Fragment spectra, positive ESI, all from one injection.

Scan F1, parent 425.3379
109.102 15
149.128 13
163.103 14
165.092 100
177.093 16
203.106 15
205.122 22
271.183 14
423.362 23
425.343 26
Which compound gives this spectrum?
Low-mass fragments fit 109.102 C8H13+. RT 537 s.

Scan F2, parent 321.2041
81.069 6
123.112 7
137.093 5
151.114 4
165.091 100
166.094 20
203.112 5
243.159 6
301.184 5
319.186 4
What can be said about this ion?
[M+H]+ of C19H28O4; a weak lead is 5'-Carboxy-alpha-chromanol, Cc1c(C)c2c(c(C)c1O)CCC(C)(CCCC(C)C(=O)O)O2 or something close to it. Confidence 0.58. RT 308 s.
Peaks: m/z 81.069 C6H9+; m/z 165.091 C10H13O2+; m/z 243.159 C13H23O4+ loss of C6H6
Ranked candidates for C19H28O4 [M+H]+: 5'-Carboxy-alpha-chromanol, Cc1c(C)c2c(c(C)c1O)CCC(C)(CCCC(C)C(=O)O)O2: 0.43; none of these: 0.57

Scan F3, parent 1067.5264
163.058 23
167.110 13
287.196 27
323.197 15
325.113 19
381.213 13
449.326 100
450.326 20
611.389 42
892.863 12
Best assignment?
Likely formula C50H82O24 ([M+H]+, ion C50H83O24+). Confidence 0.85. RT 265 s.
Peaks: m/z 325.113 C12H21O10+; m/z 449.326 C27H45O5+; m/z 611.389 C37H55O7+
Ranked candidates for C50H82O24 [M+H]+: CC1CCC2(OC1)OC1CC3C4CC(O)C5CC(OC6OC(CO)C(OC7OC(CO)C(O)C(OC8OCC(O)C(O)C8O)C7OC7OC(CO)C(O)C(O)C7O)C(O)C6O)C(O)CC5(C)C4CCC3(C)C1C2C: 0.38; CC1CCC2(OC1)OC1C(O)C3C4CCC5CC(C6(OC7OC(CO)C(O)C(O)C7O)OC(CO)C(O)C(OC7OC(CO)C(O)C(O)C7O)C6OC6OCC(O)C(O)C6O)C(O)CC5(C)C4CCC3(C)C1C2C: 0.09; CC1CCC2(OC1)OC1C(O)C3C4CCC5CC(OC6OC(CO)C(OC7OC(CO)C(O)C(OC8OCC(O)C(O)C8O)C7OC7OC(CO)C(O)C(O)C7O)C(O)C6O)C(O)CC5(C)C4CCC3(C)C1C2C: 0.06; CC1CCC2(OC1)OC1CC3C4CC(O)C5CC(OC6OC(CO)C(OC7OC(CO)C(OC8OCC(O)C(O)C8O)C(O)C7OC7OC(CO)C(O)C(O)C7O)C(O)C6O)C(O)CC5(C)C4CCC3(C)C1C2C: 0.05; CC1CCC2(OC1)OC1CC3C4CC(O)C5CC(OC6OC(CO)C(OC7OC(CO)C(O)C(O)C7OC7OC(CO)C(O)C(OC8OCC(O)C(O)C8O)C7O)C(O)C6O)C(O)CC5(C)C4CCC3(C)C1C2C: 0.04; none of these: 0.38

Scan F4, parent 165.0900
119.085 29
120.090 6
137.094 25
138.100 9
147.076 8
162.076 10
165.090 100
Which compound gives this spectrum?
Best ion formula, uncertain: C10H13O2+. This scan alone may not settle the call. RT 308 s.

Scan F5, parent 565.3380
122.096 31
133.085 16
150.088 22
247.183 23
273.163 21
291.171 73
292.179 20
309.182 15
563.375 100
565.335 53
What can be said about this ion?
Low-mass fragments fit 122.096 C8H12N+. RT 286 s.

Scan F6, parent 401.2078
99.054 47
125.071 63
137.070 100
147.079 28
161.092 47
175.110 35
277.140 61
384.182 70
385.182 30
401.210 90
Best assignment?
Low-mass fragments fit 125.071 C6H9N2O+, 99.054 C4H7N2O+. RT 229 s.

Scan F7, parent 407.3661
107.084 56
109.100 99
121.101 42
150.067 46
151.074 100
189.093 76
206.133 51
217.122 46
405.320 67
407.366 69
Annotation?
Low-mass fragments fit 121.101 C9H13+, 109.100 C8H13+, 107.084 C8H11+. RT 509 s.

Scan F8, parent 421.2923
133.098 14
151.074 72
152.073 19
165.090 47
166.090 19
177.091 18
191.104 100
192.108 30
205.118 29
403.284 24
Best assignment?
Unassigned. RT 325 s.

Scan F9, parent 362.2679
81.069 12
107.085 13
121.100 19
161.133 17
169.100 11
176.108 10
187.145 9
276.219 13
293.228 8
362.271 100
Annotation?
Low-mass fragments fit 121.100 C9H13+, 107.085 C8H11+, 81.069 C6H9+. RT 324 s.

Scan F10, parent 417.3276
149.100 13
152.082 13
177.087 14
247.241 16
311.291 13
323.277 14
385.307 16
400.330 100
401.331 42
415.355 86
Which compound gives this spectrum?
Not annotated. RT 498 s.

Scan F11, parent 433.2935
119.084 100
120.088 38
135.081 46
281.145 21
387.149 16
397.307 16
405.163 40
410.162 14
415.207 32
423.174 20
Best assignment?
Low-mass fragments fit 135.081 C9H11O+, 119.084 C9H11+. RT 312 s.

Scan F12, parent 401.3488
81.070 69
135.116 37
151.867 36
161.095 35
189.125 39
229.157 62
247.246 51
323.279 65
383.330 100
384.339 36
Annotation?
Low-mass fragments fit 135.116 C10H15+, 81.070 C6H9+. RT 486 s.

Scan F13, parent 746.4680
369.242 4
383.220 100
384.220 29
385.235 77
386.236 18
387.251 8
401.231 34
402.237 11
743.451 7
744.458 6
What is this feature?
Ranked ion formulas (unconfirmed): C38H68NO13+, score 0.40. RT 280 s.

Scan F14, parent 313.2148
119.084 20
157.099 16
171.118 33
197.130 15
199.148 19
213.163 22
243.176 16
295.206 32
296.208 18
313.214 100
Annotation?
The ion is C21H29O2+. This scan alone may not settle the call. RT 269 s.

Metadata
Organism or sample type: Homo sapiens
Instrument: maXis impact HD
Method: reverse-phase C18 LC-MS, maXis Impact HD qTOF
Extract: 90% ethanol-water
Material: stool (fecal swab)
Title: American Gut Phase 1 - Metabolomics
Repository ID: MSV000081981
